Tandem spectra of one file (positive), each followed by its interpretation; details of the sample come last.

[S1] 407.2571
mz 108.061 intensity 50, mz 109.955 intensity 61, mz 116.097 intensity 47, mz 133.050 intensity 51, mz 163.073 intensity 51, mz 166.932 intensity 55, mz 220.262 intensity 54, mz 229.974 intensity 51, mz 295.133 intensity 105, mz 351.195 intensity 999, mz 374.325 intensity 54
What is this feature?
Best ion formula, uncertain: C27H35O3+. Estimated probability 0.83. Retention 1790 s.
Assigned peaks: 351.195 C23H27O3+ (C4H8 lost) | 295.133 C19H19O3+ (C8H16 lost)

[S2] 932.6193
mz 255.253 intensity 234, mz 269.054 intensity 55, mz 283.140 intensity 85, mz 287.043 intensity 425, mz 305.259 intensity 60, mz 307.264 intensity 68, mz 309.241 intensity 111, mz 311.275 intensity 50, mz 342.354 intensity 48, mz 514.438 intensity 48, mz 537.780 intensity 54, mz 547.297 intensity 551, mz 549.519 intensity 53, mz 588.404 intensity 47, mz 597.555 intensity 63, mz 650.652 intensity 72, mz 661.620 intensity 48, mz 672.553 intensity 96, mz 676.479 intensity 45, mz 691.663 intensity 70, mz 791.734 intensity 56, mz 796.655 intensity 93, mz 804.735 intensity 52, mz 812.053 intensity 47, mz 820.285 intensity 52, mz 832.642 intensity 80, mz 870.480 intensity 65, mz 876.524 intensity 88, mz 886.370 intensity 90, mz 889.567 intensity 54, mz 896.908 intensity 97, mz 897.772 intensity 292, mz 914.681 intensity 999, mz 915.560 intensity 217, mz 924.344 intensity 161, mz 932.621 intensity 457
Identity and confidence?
Best ion formula, uncertain: C49H91NO13P+. Retention 1819 s.

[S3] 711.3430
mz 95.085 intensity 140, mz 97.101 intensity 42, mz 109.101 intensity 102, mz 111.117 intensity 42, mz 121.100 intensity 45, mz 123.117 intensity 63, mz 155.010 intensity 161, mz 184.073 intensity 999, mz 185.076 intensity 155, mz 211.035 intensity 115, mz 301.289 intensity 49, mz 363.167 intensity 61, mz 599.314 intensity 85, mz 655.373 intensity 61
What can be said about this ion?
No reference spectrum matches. Formula: undetermined. Low-mass fragments fit 123.117 C9H15+, 109.101 C8H13+, 95.085 C7H11+. Retention 1891 s.

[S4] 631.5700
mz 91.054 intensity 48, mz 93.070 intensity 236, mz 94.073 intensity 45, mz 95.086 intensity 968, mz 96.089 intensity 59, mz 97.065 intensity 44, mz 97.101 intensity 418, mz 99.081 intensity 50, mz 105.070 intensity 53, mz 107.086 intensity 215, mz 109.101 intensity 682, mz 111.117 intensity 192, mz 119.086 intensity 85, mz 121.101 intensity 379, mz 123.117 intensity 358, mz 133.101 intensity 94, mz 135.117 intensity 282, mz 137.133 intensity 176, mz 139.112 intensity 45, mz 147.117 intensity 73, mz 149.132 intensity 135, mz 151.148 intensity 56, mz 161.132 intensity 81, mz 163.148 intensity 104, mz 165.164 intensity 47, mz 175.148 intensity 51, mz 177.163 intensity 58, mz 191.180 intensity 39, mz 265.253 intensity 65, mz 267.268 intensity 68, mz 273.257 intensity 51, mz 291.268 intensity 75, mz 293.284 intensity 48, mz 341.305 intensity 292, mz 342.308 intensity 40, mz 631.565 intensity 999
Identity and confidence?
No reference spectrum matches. Formula: undetermined. Low-mass fragments fit 163.148 C12H19+, 161.132 C12H17+, 151.148 C11H19+, 149.132 C11H17+, 147.117 C11H15+, 137.133 C10H17+, 135.117 C10H15+, 133.101 C10H13+, 123.117 C9H15+, 121.101 C9H13+, 119.086 C9H11+, 111.117 C8H15+, 109.101 C8H13+, 107.086 C8H11+, 105.070 C8H9+, 99.081 C6H11O+, 97.101 C7H13+, 95.086 C7H11+, 93.070 C7H9+. Retention 1896 s.

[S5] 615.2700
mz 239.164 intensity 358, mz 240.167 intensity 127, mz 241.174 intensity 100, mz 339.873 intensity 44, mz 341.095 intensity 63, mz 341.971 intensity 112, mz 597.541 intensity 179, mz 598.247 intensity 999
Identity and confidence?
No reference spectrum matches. Formula: undetermined. Retention 1946 s.

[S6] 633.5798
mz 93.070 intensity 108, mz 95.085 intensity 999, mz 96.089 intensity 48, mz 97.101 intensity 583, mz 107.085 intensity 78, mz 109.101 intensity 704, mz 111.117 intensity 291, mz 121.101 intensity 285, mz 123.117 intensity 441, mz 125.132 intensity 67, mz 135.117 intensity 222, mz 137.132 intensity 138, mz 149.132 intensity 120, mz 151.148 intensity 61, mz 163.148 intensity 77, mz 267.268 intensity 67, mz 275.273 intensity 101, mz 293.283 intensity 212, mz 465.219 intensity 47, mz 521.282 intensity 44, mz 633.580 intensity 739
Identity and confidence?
Best ion formula, uncertain: C41H77O4+. Estimated probability 0.81. Retention 1959 s.
Assigned peaks: 633.580 C41H77O4+ (precursor) | 293.283 C20H37O+ | 275.273 C20H35+ | 267.268 C18H35O+ | 163.148 C12H19+ | 151.148 C11H19+ | 149.132 C11H17+ | 137.132 C10H17+ | 135.117 C10H15+ | 125.132 C9H17+ | 123.117 C9H15+ | 121.101 C9H13+ | 111.117 C8H15+ | 109.101 C8H13+ | 107.085 C8H11+ | 97.101 C7H13+ | 95.085 C7H11+ | 93.070 C7H9+

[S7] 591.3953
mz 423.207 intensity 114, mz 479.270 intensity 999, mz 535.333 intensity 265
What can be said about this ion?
Likely formula C38H55O3P ([M+H]+, ion C38H56O3P+). Estimated probability 0.82. Retention 2151 s.
Candidates for C38H55O3P [M+H]+, with the chance of each: (4-tert-butylphenyl) bis(2,4-ditert-butylphenyl) phosphite, CC(C)(C)c1ccc(OP(Oc2ccc(C(C)(C)C)cc2C(C)(C)C)Oc2ccc(C(C)(C)C)cc2C(C)(C)C)cc1 0.12 | something else 0.88
Assigned peaks: 535.333 C34H48O3P+ (C4H8 lost) | 479.270 C30H40O3P+ (C8H16 lost) | 423.207 C26H32O3P+ (C12H24 lost)

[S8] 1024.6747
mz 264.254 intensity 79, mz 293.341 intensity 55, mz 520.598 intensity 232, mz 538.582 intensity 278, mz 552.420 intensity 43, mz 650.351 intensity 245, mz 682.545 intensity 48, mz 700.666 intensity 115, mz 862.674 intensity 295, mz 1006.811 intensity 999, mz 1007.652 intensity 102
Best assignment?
Best ion formula, uncertain: C52H98NO18+. A better scan would help confirm this. Much of the strong signal is not assigned to this ion. Retention 2159 s.

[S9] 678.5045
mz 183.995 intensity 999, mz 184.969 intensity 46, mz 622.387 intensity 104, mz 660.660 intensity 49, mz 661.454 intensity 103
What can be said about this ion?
Composition C36H73NO8P+; not identified further. A better scan would help confirm this. Retention 2171 s.

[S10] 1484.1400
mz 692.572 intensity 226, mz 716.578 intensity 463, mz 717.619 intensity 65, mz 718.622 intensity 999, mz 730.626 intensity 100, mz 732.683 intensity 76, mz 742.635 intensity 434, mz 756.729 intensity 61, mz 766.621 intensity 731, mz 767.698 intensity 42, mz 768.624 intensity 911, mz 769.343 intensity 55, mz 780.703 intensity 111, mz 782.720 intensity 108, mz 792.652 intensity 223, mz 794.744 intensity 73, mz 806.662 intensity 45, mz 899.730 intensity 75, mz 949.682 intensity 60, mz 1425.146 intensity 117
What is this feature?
Best ion formula, uncertain: C84H161N2O14P2+. Another ion of the same compound would help confirm this. Much of the strong signal is not assigned to this ion. Retention 2511 s.

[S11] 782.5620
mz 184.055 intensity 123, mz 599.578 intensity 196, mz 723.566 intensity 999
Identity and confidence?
[M+Na]+ of PC 34:1, C42H82NO8P. A better scan would help confirm this. Estimated probability 0.90. Retention 2625 s.
Assigned peaks: 723.566 C41H81NaO6P+ (CHNO2 lost) | 599.578 C41H75O2+ (CH7NNaO6P lost)

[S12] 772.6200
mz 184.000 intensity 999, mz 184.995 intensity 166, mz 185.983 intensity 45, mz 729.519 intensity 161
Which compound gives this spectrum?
Best ion formula, uncertain: C44H87NO7P+. Estimated probability 0.61. Retention 2674 s.
Assigned peaks: 184.000 C3H7NO6P+

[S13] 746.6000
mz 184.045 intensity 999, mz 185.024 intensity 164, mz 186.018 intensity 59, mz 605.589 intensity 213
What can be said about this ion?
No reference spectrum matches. Tentative formulas, best first: C42H85NO7P+ (score 0.26, explains 87%). Retention 2770 s.

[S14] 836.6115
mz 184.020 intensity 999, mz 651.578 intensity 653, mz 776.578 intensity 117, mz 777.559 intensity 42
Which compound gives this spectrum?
Best ion formula, uncertain: C48H87NO8P+. A better scan would help confirm this. Retention 2793 s.

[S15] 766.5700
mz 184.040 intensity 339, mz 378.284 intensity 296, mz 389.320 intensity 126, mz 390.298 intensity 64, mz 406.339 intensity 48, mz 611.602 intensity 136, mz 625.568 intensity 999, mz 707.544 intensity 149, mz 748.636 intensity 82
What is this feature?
Best ion formula, uncertain: C44H81NO7P+. A better scan would help confirm this. Estimated probability 0.66. Retention 2923 s.
Assigned peaks: 625.568 C39H78O3P+ (C5H3NO4 lost) | 611.602 C42H77NO+• | 389.320 C29H41+ | 184.040 C11H6NO2+

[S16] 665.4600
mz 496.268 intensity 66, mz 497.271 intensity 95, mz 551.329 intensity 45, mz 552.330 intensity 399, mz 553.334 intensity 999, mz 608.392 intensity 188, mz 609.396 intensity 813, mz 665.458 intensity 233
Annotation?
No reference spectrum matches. Tentative formulas, best first: C38H65O9+ (score 0.68, explains 72%). The first would be C38H64O9 as [M+H]+. If C38H65O9+: main product ions: 609.396 C34H57O9+, 553.334 C30H49O9+, 497.271 C26H41O9+. Mass differences fit C4H8 to 609.396. Retention 3023 s.

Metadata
Sample origin: Homo sapiens
Mass spectrometer: LTQ Orbitrap Velos
Preparation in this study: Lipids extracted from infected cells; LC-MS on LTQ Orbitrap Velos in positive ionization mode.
Sample: material: cells; strain: 2B4; time: 48 h post-infection; treatment: icSARS-CoV delta ORF6 mutant infection; dose: MOI 5; method: lipidomics, positive ionization, LTQ Orbitrap Velos
Data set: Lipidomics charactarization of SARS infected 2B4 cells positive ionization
